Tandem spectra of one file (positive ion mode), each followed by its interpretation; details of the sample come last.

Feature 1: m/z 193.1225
57.070 17 C4H9+ (C8H8O2 lost)
67.055 8 C5H7+ (C7H10O2 lost)
79.054 7 C6H7+ (C6H10O2 lost)
81.070 10 C6H9+ (C6H8O2 lost)
91.054 24 C7H7+ (C5H10O2 lost)
93.070 11 C7H9+ (C5H8O2 lost)
95.049 8 C6H7O+ (C6H10O lost)
95.086 12 C7H11+ (C5H6O2 lost)
105.070 34 C8H9+ (C4H8O2 lost)
107.086 5 C8H11+ (C4H6O2 lost)
109.065 7 C7H9O+ (C5H8O lost)
119.086 25 C9H11+ (C3H6O2 lost)
131.086 8 C10H11+ (C2H6O2 lost)
133.065 9 C9H9O+ (C3H8O lost)
133.101 95 C10H13+ (C2H4O2 lost)
135.117 5 C10H15+ (C2H2O2 lost)
137.060 35 C8H9O2+ (C4H8 lost)
147.117 22 C11H15+ (CH2O2 lost)
151.112 8 C10H15O+ (C2H2O lost)
175.112 11 C12H15O+ (H2O lost)
175.148 19
193.123 100 C12H17O2+ (precursor)
-> [M+H-H2O]+ of C12H18O3; probably Jasmonic acid, CCC=CCC1C(=O)CCC1CC(=O)O or a near isomer. Estimated probability 0.78. tR 4.9 min.
Possible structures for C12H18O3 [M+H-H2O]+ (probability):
22% Jasmonic acid, CCC=CCC1C(=O)CCC1CC(=O)O
78% not listed

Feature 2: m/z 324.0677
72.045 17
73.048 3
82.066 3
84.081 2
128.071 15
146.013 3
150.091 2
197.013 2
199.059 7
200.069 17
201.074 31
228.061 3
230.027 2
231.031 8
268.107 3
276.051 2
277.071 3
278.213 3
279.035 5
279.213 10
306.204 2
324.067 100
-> Small ions: 128.071 C6H10NO2+, 84.081 C5H10N+, 82.066 C5H8N+, 72.045 C3H6NO+. Formula: undetermined. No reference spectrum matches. tR 4.3 min.

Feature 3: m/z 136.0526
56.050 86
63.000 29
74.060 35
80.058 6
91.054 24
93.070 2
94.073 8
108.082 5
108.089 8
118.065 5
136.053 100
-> Small ions: 91.054 C7H7+, 74.060 C3H8NO+, 56.050 C3H6N+. Formula: undetermined. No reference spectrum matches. tR 3.9 min.

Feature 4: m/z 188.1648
57.070 37 C4H9+ (C6H13NO2 lost)
62.061 100 C2H8NO+ (C8H14O lost)
67.055 2
77.006 17
109.101 5 C8H13+ (C2H9NO2 lost)
127.112 13 C8H15O+ (C2H7NO lost)
128.143 2
142.159 4
160.113 4
170.154 5 C10H20NO+ (H2O lost)
171.138 17 C10H19O2+ (NH3 lost)
188.165 7 C10H22NO2+ (precursor)
-> [M+H]+ of C10H21NO2; best candidate, uncertain: NAE 8:0, CCCCCCCC(=O)NCCO. Estimated probability 0.50. tR 3.8 min.
Possible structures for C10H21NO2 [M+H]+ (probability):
50% NAE 8:0, CCCCCCCC(=O)NCCO
3% 2-aminoethyl octanoate, CCCCCCCC(=O)OCCN (in silico)
47% not listed

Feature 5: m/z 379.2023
71.086 1 C5H11+
84.081 4 C5H10N+
94.065 2 C6H8N+
95.049 2 C6H7O+
109.065 2 C7H9O+
122.060 3 C7H8NO+
130.065 3 C9H8N+
130.086 2 C6H12NO2+
141.091 4 C8H13O2+
145.076 15 C9H9N2+
170.060 3 C11H8NO+
195.103 4 C11H15O3+ (C12H12N2 lost)
207.138 9 C13H19O2+ (C10H8N2O lost)
210.092 4 C14H12NO+ (C9H15NO2 lost)
235.133 23 C14H19O3+ (C9H8N2 lost)
239.118 7 C15H15N2O+ (C8H12O2 lost)
250.144 3 C14H20NO3+ (C9H7N lost)
252.101 1
262.145 6 C15H20NO3+ (C8H7N lost)
310.144 18 C19H20NO3+ (C4H7N lost)
350.177 2 C22H24NO3+ (CH3N lost)
379.203 100 C23H27N2O3+ (precursor)
-> Best ion formula, uncertain: C23H27N2O3+. Estimated probability 0.54. tR 4.5 min.

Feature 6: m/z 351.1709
70.066 2 C4H8N+
71.050 2 C4H7O+
94.065 3 C6H8N+
95.050 2 C6H7O+
109.065 2 C7H9O+
113.060 4 C6H9O2+
122.060 2 C7H8NO+
130.065 3 C9H8N+
145.076 14 C9H9N2+
154.087 2 C8H12NO2+ (C13H11NO lost)
167.071 6 C9H11O3+ (C12H12N2 lost)
179.107 9 C11H15O2+ (C10H8N2O lost)
196.097 3 C10H14NO3+ (C11H9N lost)
207.102 27 C12H15O3+ (C9H8N2 lost)
210.092 4 C14H12NO+ (C7H11NO2 lost)
222.113 3 C12H16NO3+ (C9H7N lost)
224.127 3
234.113 6 C13H16NO3+ (C8H7N lost)
239.119 7 C15H15N2O+ (C6H8O2 lost)
282.113 16 C17H16NO3+ (C4H7N lost)
322.143 2
351.171 100 C21H23N2O3+ (precursor)
-> Likely formula C21H22N2O3 ([M+H]+, ion C21H23N2O3+). Estimated probability 0.82. tR 3.8 min.

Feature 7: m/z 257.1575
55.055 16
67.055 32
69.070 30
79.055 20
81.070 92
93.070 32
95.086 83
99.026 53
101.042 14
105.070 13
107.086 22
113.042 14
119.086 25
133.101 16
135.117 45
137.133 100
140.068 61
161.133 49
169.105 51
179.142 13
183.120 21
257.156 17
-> Small ions: 137.133 C10H17+, 135.117 C10H15+, 107.086 C8H11+, 95.086 C7H11+, 93.070 C7H9+, 81.070 C6H9+, 79.055 C6H7+, 69.070 C5H9+, 67.055 C5H7+, 55.055 C4H7+. Formula: undetermined. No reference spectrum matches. tR 4.6 min.

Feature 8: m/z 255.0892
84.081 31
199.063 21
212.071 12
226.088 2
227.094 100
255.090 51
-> Mass differences fit CO to 227.094. Small ions: 84.081 C5H10N+. Candidate ion formulas, none certain: C12H16ClN2O2+ (97% of fragment height). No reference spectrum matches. tR 4.3 min.

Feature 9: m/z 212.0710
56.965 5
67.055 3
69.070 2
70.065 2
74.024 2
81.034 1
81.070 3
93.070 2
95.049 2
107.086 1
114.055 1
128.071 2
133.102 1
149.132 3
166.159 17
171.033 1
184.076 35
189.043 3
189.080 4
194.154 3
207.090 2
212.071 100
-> Mass differences fit CO to 184.076. Small ions: 70.065 C4H8N+. Formula: undetermined. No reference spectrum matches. tR 3.8 min.

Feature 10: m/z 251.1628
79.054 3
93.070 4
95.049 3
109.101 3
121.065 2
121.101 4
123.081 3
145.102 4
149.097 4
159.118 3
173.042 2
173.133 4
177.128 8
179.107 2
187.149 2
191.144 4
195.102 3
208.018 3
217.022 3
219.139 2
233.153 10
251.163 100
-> Mass differences fit H2O to 233.153. Small ions: 173.133 C13H17+, 145.102 C11H13+, 123.081 C8H11O+, 121.101 C9H13+, 121.065 C8H9O+, 109.101 C8H13+, 95.049 C6H7O+, 93.070 C7H9+, 79.054 C6H7+. Formula: undetermined. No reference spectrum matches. tR 4.1 min.

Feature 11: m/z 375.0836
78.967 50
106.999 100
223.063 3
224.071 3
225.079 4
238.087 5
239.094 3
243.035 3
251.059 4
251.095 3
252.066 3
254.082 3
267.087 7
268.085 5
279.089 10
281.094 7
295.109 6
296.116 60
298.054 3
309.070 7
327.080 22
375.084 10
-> Mass differences fit CH4S to 327.080. Candidate ion formulas, none certain: C18H19N2O3S2+ (97% of fragment height). If right, neutral C18H18N2O3S2, [M+H]+. Assuming C18H19N2O3S2+: fragments: 327.080 C17H15N2O3S+, 309.070 C17H13N2O2S+, 295.109 C17H15N2O3+, 281.094 C16H13N2O3+, 238.087 C15H12NO2+, 106.999 C3H7S2+, 78.967 CH3S2+. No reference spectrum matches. tR 4.7 min.

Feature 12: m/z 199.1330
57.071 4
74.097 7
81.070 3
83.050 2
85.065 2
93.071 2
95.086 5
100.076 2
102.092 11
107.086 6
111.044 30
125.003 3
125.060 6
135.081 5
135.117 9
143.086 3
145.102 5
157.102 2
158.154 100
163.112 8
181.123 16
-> Likely formula C11H18O3 ([M+H]+, ion C11H19O3+). Some main peaks are unassigned, so the spectrum may be mixed. tR 4.6 min.

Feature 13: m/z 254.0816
67.055 5 C5H7+ (C10H5NO3 lost)
81.070 4
109.101 7
127.113 4
198.113 7
208.206 6
211.076 77 C14H11O2+ (HNCO lost)
225.055 10 C14H9O3+ (CH3N lost)
226.087 15 C14H12NO2+ (CO lost)
226.111 5
236.166 13
244.123 6
254.082 100 C15H12NO3+ (precursor)
-> Best ion formula, uncertain: C15H12NO3+. Estimated probability 0.85. tR 4.4 min.

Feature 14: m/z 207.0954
56.965 3
91.054 2
95.086 2
107.086 2
119.086 2
121.101 2
123.081 1
133.101 2
137.097 1
147.117 3 C11H15+ (N2S lost)
149.096 4
159.092 42 C10H11N2+ (CH4S lost)
160.100 66 C10H12N2+•
161.012 4
189.128 3
191.064 2
192.072 20 C10H12N2S+•
207.095 100 C11H15N2S+ (precursor)
-> Likely formula C11H14N2S ([M+H]+, ion C11H15N2S+). Estimated probability 0.78. tR 3.8 min.

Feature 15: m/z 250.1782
80.102 1
110.060 36 C6H8NO+ (C7H17NaO lost)
132.045 3
141.092 5 C8H13O2+ (C5H12NNa lost)
154.051 2
186.156 1
245.104 1
250.178 100 C13H25NNaO2+ (precursor)
-> [M+Na]+ of C13H25NO2; a weak lead is 13-aminotridec-8-enoic acid, NCCCCC=CCCCCCCC(=O)O or something close to it. Class: Fatty Acyls. Another ion of the same compound would help confirm this. Estimated probability 0.62. tR 4.7 min.

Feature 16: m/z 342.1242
82.065 2 C5H8N+
128.071 23
130.065 19 C9H8N+
147.056 1
158.060 4 C10H8NO+ (C11H8N2O lost)
168.081 2 C12H10N+ (C9H6N2O2 lost)
196.076 5 C13H10NO+ (C8H6N2O lost)
197.071 6 C12H9N2O+ (C9H7NO lost)
211.050 3 C12H7N2O2+ (C9H9N lost)
213.066 4 C12H9N2O2+ (C9H7N lost)
225.066 20 C13H9N2O2+ (C8H7N lost)
229.062 1
314.129 2 C20H16N3O+ (CO lost)
324.114 9 C21H14N3O+ (H2O lost)
342.124 100 C21H16N3O2+ (precursor)
-> Likely formula C21H15N3O2 ([M+H]+, ion C21H16N3O2+). Estimated probability 0.97. tR 4.6 min.

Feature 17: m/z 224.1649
124.076 2
136.076 3
148.076 2
150.091 4 C9H12NO+ (C4H10O lost)
152.107 7 C9H14NO+ (C4H8O lost)
163.099 5
164.107 33 C10H14NO+ (C3H8O lost)
178.123 6 C11H16NO+ (C2H6O lost)
178.159 2
180.139 2
206.154 90 C13H20NO+ (H2O lost)
224.165 100 C13H22NO2+ (precursor)
-> Likely formula C13H21NO2 ([M+H]+, ion C13H22NO2+). Estimated probability 0.85. tR 4.0 min.

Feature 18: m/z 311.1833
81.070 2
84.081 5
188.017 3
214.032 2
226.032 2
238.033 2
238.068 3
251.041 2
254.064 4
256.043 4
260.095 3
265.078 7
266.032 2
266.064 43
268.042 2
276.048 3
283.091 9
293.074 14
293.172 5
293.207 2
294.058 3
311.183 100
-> Mass differences fit H2O to 293.172. Small ions: 84.081 C5H10N+. Formula: undetermined. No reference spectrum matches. tR 4.3 min.

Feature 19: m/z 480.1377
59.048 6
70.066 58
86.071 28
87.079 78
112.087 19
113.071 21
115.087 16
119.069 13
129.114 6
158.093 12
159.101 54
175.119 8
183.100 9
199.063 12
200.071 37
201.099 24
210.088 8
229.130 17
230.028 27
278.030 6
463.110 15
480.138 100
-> Small ions: 158.093 C6H12N3O2+, 129.114 C5H13N4+, 115.087 C5H11N2O+, 113.071 C5H9N2O+, 112.087 C5H10N3+, 86.071 C3H8N3+, 70.066 C4H8N+. Candidate ion formulas, none certain: C20H26N5O5S2+ (100% of fragment height). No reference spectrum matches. tR 3.8 min.

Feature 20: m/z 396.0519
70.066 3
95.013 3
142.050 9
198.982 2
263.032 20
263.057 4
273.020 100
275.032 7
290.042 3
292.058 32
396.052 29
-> Small ions: 142.050 C6H8NO3+. Candidate ion formulas, none certain: C13H19NO9PS+ (85% of fragment height). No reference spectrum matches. tR 4.2 min.

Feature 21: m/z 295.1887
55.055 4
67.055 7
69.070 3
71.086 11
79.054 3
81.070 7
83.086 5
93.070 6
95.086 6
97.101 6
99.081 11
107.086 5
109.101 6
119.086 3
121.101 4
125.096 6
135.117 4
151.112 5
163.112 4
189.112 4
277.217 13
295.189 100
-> Small ions: 151.112 C10H15O+, 135.117 C10H15+, 125.096 C8H13O+, 121.101 C9H13+, 119.086 C9H11+, 109.101 C8H13+, 107.086 C8H11+, 99.081 C6H11O+, 97.101 C7H13+, 95.086 C7H11+, 93.070 C7H9+, 83.086 C6H11+, 81.070 C6H9+, 79.054 C6H7+, 71.086 C5H11+, 69.070 C5H9+, 67.055 C5H7+, 55.055 C4H7+. Formula: undetermined. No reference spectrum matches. tR 4.8 min.

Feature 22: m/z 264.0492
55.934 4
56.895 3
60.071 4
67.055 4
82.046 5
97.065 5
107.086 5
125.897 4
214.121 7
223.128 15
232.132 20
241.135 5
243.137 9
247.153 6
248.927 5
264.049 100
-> Ion formula C11H15NNaOS2+; adduct and structure open. Another ion of the same compound would help confirm this. tR 4.4 min.

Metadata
Study organism: Bacteria
MS platform: Q Exactive
Preparation in this study: Methanol extraction of cultures; C18 reversed-phase UHPLC, Thermo Q Exactive, positive polarity data-dependent LC-MS/MS.
Run details: strain: JB182; treatment: iron added
Study: Cheese culture extracts 20190516
Tags: cheese, bacteria, siderophore
